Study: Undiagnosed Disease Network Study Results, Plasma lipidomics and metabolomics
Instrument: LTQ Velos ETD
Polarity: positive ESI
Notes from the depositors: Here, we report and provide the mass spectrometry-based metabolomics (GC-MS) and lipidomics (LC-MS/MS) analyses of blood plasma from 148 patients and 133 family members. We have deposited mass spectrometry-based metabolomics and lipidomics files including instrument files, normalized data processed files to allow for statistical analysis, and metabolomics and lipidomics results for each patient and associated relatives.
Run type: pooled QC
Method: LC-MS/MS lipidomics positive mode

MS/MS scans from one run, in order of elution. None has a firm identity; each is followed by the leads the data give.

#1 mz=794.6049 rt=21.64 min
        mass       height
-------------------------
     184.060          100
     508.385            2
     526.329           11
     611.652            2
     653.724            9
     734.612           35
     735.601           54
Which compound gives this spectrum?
Tentative composition C46H85NO7P+. Class: Glycerophospholipids.

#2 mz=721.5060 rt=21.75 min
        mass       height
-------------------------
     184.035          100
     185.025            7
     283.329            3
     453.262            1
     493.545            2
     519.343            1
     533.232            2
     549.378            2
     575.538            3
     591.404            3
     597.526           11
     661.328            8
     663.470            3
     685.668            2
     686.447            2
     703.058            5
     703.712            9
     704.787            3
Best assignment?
Tentative composition C38H73O12+. This scan alone may not settle the call. Much of the strong signal is not assigned to this ion.

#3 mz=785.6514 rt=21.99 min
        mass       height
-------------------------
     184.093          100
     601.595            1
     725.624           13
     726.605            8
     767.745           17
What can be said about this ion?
Tentative composition C45H90N2O6P+. This scan alone may not settle the call.

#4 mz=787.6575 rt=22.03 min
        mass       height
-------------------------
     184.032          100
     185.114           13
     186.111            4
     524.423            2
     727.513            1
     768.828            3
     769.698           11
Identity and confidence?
Tentative composition C45H90N2O6P+. The selected precursor is its M+2 isotope peak.

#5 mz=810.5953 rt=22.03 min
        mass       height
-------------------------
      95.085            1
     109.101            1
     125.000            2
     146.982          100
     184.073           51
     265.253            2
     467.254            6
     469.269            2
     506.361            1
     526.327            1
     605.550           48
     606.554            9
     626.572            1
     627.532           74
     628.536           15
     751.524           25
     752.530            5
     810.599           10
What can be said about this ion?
Mass differences fit C3H9N to 751.524. Tentative composition C44H86NNaO8P+. This scan alone may not settle the call.

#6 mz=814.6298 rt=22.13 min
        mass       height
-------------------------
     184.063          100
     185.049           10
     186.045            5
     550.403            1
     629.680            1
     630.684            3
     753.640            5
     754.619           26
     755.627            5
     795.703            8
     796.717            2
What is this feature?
The ion is C46H89NO8P+. This scan alone may not settle the call.

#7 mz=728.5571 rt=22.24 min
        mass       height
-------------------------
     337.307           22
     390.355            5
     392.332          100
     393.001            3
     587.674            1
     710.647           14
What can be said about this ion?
The ion is C41H79NO7P+. Class: Glycerophospholipids. This scan alone may not settle the call.

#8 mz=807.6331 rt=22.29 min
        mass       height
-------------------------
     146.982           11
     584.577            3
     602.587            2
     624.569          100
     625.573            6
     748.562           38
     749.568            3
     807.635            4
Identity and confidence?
Mass differences fit C3H9N to 748.562. Tentatively the lipid SM 40:2;O2 (C45H89N2O6P, [M+Na]+).

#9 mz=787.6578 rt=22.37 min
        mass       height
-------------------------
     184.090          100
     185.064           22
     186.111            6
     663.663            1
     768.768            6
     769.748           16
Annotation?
Tentative composition C45H90N2O6P+. The selected precursor is its M+2 isotope peak.

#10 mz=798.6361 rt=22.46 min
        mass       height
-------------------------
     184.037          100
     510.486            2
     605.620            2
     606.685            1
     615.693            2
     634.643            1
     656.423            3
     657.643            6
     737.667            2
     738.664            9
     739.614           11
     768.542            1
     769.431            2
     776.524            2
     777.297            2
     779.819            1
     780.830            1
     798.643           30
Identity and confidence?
Probably PC O-38:3, C46H88NO7P, as [M+H]+. This scan alone may not settle the call.

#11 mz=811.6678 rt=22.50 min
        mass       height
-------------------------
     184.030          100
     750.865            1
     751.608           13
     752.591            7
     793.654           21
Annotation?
Tentatively the lipid SM 42:3;O2 (C47H91N2O6P, [M+H]+).

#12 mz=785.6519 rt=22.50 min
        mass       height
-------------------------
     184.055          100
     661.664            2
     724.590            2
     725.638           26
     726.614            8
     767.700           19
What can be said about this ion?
Tentative composition C45H90N2O6P+. Much of the strong signal is not assigned to this ion.

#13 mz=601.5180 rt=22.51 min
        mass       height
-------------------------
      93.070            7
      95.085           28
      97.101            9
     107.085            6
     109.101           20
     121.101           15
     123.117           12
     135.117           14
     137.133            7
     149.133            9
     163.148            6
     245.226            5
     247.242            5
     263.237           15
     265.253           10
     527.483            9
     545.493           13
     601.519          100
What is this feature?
Fragments: 121.101 C9H13+, 109.101 C8H13+, 95.085 C7H11+. Tentative composition C39H69O4+.

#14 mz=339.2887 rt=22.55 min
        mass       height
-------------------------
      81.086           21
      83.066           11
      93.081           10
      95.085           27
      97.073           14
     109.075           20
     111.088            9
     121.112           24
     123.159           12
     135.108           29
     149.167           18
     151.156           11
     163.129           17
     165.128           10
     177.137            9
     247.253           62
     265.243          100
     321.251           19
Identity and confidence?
Tentative composition C21H39O3+. This scan alone may not settle the call.

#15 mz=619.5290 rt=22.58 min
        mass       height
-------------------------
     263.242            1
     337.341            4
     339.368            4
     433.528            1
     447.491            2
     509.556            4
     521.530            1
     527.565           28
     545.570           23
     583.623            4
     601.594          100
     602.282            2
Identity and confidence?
Likely inorganic or metal-containing ion.

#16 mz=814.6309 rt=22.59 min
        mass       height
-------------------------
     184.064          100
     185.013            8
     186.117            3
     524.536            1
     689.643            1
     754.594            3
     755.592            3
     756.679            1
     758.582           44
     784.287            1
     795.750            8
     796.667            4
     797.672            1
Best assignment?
Tentative composition C46H89NO8P+. This scan alone may not settle the call.

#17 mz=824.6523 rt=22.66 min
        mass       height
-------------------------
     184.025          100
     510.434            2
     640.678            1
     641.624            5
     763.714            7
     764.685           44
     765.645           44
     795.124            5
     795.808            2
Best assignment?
The ion is C48H91NO7P+. This scan alone may not settle the call.

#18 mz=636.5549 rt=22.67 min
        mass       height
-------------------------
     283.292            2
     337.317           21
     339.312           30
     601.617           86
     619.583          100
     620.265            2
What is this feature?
Tentative composition C39H74NO5+. This scan alone may not settle the call. Much of the strong signal is not assigned to this ion.

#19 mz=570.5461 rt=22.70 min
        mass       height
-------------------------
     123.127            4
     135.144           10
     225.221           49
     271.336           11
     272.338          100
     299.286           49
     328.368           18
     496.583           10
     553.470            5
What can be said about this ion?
Tentative composition C35H72NO4+. This scan alone may not settle the call.

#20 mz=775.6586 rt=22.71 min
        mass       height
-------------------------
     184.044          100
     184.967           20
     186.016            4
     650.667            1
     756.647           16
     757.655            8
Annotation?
Tentatively the lipid PE-Cer 42:1;O2 (C44H89N2O6P, [M+H]+). The selected precursor is its M+2 isotope peak.

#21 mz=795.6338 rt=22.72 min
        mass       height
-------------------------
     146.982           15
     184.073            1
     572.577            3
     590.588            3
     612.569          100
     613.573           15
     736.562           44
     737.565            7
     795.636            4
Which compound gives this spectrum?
Mass differences fit C3H9N to 736.562. C44H89N2NaO6P+; most likely C44H89N2O6P as [M+Na]+. No structure assigned. Class: Sphingolipids.

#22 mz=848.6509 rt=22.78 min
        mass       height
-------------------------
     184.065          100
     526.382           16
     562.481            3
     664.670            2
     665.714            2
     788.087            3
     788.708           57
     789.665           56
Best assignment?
Tentative composition C50H91NO7P+. This scan alone may not settle the call.

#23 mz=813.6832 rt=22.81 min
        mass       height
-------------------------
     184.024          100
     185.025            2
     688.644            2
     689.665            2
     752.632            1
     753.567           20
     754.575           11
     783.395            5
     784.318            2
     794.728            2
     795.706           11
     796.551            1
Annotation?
The ion is C47H94N2O6P+.

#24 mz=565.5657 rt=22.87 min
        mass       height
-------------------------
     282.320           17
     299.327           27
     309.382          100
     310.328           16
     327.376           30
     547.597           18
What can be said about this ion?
Tentative composition C36H73N2O2+. This scan alone may not settle the call. Much of the strong signal is not assigned to this ion.

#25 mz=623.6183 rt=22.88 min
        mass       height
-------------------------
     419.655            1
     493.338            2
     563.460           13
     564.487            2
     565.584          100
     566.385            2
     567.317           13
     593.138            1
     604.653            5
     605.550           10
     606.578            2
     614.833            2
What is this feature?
Likely inorganic or metal-containing ion. This scan alone may not settle the call.
